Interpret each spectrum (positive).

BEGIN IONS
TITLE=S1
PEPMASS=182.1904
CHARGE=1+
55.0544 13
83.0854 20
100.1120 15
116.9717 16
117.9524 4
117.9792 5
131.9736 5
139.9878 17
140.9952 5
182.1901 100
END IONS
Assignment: Composition C12H24N+; not identified further. A better scan would help confirm this. RT 544 s.

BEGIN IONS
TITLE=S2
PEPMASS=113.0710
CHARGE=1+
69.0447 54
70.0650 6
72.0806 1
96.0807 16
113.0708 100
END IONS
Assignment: [M+H]+ of C5H8N2O, probably OCCn1ccnc1. Likely class: Azoles. RT 545 s.
Possible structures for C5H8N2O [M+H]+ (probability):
  OCCn1ccnc1, p=75%
  something else, p=25%
Peaks:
  69.0447 = C3H5N2+ (loss of C2H4O)
  70.0650 = C4H8N+ (loss of HNCO)
  113.0708 = C5H9N2O+ precursor

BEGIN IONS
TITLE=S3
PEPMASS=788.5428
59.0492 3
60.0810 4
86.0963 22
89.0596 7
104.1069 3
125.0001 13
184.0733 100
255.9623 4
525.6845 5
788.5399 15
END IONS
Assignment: Likely the lipid PS 36:2 (C42H78NO10P, [M+H]+). RT 547 s.
Peaks:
  60.0810 = C3H10N+
  86.0963 = C5H12N+
  125.0001 = C2H6O4P+
  184.0733 = C5H15NO4P+
  788.5399 = C42H79NO10P+ precursor

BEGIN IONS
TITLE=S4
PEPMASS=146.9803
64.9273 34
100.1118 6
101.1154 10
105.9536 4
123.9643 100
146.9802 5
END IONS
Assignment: Likely inorganic or metal-containing ion. RT 548 s.

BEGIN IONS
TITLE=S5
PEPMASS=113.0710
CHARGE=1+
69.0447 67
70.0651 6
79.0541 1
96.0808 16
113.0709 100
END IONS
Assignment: [M+H]+ of C5H8N2O, probably OCCn1ccnc1. Likely class: Azoles. RT 548 s.
Possible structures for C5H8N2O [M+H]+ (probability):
  OCCn1ccnc1, p=75%
  something else, p=25%
Peaks:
  69.0447 = C3H5N2+ (loss of C2H4O)
  70.0651 = C4H8N+ (loss of HNCO)
  113.0709 = C5H9N2O+ precursor

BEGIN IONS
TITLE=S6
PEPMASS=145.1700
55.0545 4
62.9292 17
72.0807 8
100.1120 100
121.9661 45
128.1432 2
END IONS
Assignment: Ion formula probably C8H21N2+. Likely class: Organonitrogen compounds. RT 551 s.
Possible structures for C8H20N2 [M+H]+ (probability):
  1-N,1-N,3-N,3-N-tetramethylbutane-1,3-diamine, CC(CCN(C)C)N(C)C, p=10%
  N',N'-dimethylhexane-1,6-diamine, CN(C)CCCCCCN, p=7%
  N,N'-diethylbutane-1,4-diamine, CCNCCCCNCC, p=4%
  something else, p=79%
Peaks:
  55.0545 = C4H7+ (loss of C4H14N2)
  72.0807 = C4H10N+ (loss of C4H11N)
  100.1120 = C6H14N+ (loss of C2H7N)

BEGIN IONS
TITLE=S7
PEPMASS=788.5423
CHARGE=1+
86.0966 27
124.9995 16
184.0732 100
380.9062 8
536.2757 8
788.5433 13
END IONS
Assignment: [M+H]+ of C42H78NO10P; a weak lead is CCCCCCCCCCCCCCC=COC(COC(=O)CC=CCC1C(O)CC(O)C1C=CC(O)CCCCC)COP(=O)([O-])OCC[N+](C)(C)C or something close to it. Likely class: Glycerophospholipids. RT 551 s.
Peaks:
  86.0966 = C5H12N+
  124.9995 = C2H6O4P+
  184.0732 = C5H15NO4P+
  788.5433 = C42H79NO10P+ precursor

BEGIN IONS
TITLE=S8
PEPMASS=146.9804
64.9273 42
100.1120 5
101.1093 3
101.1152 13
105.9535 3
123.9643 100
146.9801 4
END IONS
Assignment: Likely inorganic or metal-containing ion. RT 552 s.

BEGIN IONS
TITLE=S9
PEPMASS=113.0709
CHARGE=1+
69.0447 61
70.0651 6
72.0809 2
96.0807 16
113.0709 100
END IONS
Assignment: [M+H]+ of C5H8N2O, probably OCCn1ccnc1. Likely class: Azoles. RT 552 s.
Possible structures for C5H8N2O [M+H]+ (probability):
  OCCn1ccnc1, p=75%
  something else, p=25%
Peaks:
  69.0447 = C3H5N2+ (loss of C2H4O)
  70.0651 = C4H8N+ (loss of HNCO)
  113.0709 = C5H9N2O+ precursor

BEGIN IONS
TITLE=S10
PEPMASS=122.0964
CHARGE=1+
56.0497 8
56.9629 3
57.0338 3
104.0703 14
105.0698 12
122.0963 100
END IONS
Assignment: Composition C8H12N+; not identified further. RT 554 s.

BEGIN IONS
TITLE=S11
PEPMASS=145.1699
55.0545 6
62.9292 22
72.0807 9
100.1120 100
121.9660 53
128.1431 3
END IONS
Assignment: Ion formula probably C8H21N2+. Likely class: Organonitrogen compounds. RT 554 s.
Possible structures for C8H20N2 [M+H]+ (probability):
  1-N,1-N,3-N,3-N-tetramethylbutane-1,3-diamine, CC(CCN(C)C)N(C)C, p=10%
  N',N'-dimethylhexane-1,6-diamine, CN(C)CCCCCCN, p=7%
  N,N'-diethylbutane-1,4-diamine, CCNCCCCNCC, p=4%
  something else, p=79%
Peaks:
  55.0545 = C4H7+ (loss of C4H14N2)
  72.0807 = C4H10N+ (loss of C4H11N)
  100.1120 = C6H14N+ (loss of C2H7N)

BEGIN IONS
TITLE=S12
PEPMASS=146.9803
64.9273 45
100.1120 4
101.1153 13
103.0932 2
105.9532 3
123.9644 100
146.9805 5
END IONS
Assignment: Likely inorganic or metal-containing ion. RT 555 s.

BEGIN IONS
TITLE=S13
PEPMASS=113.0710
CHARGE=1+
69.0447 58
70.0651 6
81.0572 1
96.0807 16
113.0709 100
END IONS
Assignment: [M+H]+ of C5H8N2O, probably OCCn1ccnc1. Likely class: Azoles. RT 556 s.
Possible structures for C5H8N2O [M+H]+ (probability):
  OCCn1ccnc1, p=75%
  something else, p=25%
Peaks:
  69.0447 = C3H5N2+ (loss of C2H4O)
  70.0651 = C4H8N+ (loss of HNCO)
  113.0709 = C5H9N2O+ precursor

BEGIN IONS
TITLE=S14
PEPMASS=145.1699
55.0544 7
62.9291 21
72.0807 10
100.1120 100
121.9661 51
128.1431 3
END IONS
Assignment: Ion formula probably C8H21N2+. Likely class: Organonitrogen compounds. RT 558 s.
Possible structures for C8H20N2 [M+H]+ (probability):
  1-N,1-N,3-N,3-N-tetramethylbutane-1,3-diamine, CC(CCN(C)C)N(C)C, p=10%
  N',N'-dimethylhexane-1,6-diamine, CN(C)CCCCCCN, p=7%
  N,N'-diethylbutane-1,4-diamine, CCNCCCCNCC, p=4%
  something else, p=79%
Peaks:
  55.0544 = C4H7+ (loss of C4H14N2)
  72.0807 = C4H10N+ (loss of C4H11N)
  100.1120 = C6H14N+ (loss of C2H7N)

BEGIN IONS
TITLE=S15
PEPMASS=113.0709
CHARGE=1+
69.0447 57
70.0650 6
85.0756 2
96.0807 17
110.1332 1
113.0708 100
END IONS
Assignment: [M+H]+ of C5H8N2O, probably OCCn1ccnc1. Likely class: Azoles. RT 559 s.
Possible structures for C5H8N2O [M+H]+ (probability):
  OCCn1ccnc1, p=75%
  something else, p=25%
Peaks:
  69.0447 = C3H5N2+ (loss of C2H4O)
  70.0650 = C4H8N+ (loss of HNCO)
  113.0708 = C5H9N2O+ precursor

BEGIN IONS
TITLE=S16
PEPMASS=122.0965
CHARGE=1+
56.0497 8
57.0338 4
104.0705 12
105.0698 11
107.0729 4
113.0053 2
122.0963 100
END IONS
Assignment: Composition C8H12N+; not identified further. RT 559 s.
Peaks:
  56.0497 = C3H6N+ (loss of C5H6)
  105.0698 = C8H9+ (loss of NH3)
  107.0729 = C7H9N+•
  122.0963 = C8H12N+ precursor

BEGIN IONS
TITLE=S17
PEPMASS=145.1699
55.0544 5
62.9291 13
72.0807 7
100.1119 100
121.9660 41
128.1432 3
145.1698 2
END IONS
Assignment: Ion formula probably C8H21N2+. Likely class: Organonitrogen compounds. RT 561 s.
Possible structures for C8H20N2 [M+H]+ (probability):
  1-N,1-N,3-N,3-N-tetramethylbutane-1,3-diamine, CC(CCN(C)C)N(C)C, p=10%
  N',N'-dimethylhexane-1,6-diamine, CN(C)CCCCCCN, p=7%
  N,N'-diethylbutane-1,4-diamine, CCNCCCCNCC, p=4%
  something else, p=79%
Peaks:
  55.0544 = C4H7+ (loss of C4H14N2)
  72.0807 = C4H10N+ (loss of C4H11N)
  100.1119 = C6H14N+ (loss of C2H7N)
  145.1698 = C8H21N2+ precursor

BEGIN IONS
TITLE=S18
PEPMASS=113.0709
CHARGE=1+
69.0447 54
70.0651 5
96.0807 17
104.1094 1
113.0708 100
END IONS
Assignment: [M+H]+ of C5H8N2O, probably OCCn1ccnc1. Likely class: Azoles. RT 562 s.
Possible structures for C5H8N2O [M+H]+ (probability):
  OCCn1ccnc1, p=75%
  something else, p=25%
Peaks:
  69.0447 = C3H5N2+ (loss of C2H4O)
  70.0651 = C4H8N+ (loss of HNCO)
  113.0708 = C5H9N2O+ precursor

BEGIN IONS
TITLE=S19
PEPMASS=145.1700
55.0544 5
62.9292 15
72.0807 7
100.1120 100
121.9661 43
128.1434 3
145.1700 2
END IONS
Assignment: Ion formula probably C8H21N2+. RT 564 s.
Possible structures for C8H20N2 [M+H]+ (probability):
  1-N,1-N,3-N,3-N-tetramethylbutane-1,3-diamine, CC(CCN(C)C)N(C)C, p=10%
  N',N'-dimethylhexane-1,6-diamine, CN(C)CCCCCCN, p=7%
  N,N'-diethylbutane-1,4-diamine, CCNCCCCNCC, p=4%
  something else, p=79%
Peaks:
  55.0544 = C4H7+ (loss of C4H14N2)
  72.0807 = C4H10N+ (loss of C4H11N)
  100.1120 = C6H14N+ (loss of C2H7N)
  145.1700 = C8H21N2+ precursor

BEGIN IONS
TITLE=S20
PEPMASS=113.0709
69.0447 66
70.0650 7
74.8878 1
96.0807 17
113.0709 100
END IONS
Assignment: [M+H]+ of C5H8N2O, probably OCCn1ccnc1. Likely class: Azoles. RT 565 s.
Possible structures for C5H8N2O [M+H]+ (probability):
  OCCn1ccnc1, p=75%
  something else, p=25%
Peaks:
  69.0447 = C3H5N2+ (loss of C2H4O)
  70.0650 = C4H8N+ (loss of HNCO)
  113.0709 = C5H9N2O+ precursor

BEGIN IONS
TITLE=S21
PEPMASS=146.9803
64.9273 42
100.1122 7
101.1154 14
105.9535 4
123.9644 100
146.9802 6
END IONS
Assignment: Likely inorganic or metal-containing ion. RT 566 s.

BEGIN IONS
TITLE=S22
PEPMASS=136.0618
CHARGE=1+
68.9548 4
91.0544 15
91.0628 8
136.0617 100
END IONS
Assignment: Ion formula probably C5H6N5+. RT 567 s.

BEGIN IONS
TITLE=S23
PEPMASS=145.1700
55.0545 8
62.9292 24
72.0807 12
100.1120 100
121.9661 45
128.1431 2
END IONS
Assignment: Ion formula probably C8H21N2+. Likely class: Organonitrogen compounds. RT 568 s.
Possible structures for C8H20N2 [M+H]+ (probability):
  1-N,1-N,3-N,3-N-tetramethylbutane-1,3-diamine, CC(CCN(C)C)N(C)C, p=10%
  N',N'-dimethylhexane-1,6-diamine, CN(C)CCCCCCN, p=7%
  N,N'-diethylbutane-1,4-diamine, CCNCCCCNCC, p=4%
  something else, p=79%
Peaks:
  55.0545 = C4H7+ (loss of C4H14N2)
  72.0807 = C4H10N+ (loss of C4H11N)
  100.1120 = C6H14N+ (loss of C2H7N)

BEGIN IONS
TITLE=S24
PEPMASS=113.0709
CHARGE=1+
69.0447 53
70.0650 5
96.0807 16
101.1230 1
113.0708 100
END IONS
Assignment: [M+H]+ of C5H8N2O, probably OCCn1ccnc1. Likely class: Azoles. RT 569 s.
Possible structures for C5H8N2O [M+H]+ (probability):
  OCCn1ccnc1, p=75%
  something else, p=25%
Peaks:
  69.0447 = C3H5N2+ (loss of C2H4O)
  70.0650 = C4H8N+ (loss of HNCO)
  113.0708 = C5H9N2O+ precursor

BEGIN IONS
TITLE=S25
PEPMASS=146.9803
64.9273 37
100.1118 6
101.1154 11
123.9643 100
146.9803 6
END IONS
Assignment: Likely inorganic or metal-containing ion. RT 569 s.

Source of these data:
Organism: Mus musculus
MS platform: Q Exactive
Sample: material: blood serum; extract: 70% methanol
Project: BAAT knockout mouse metabolome
MassIVE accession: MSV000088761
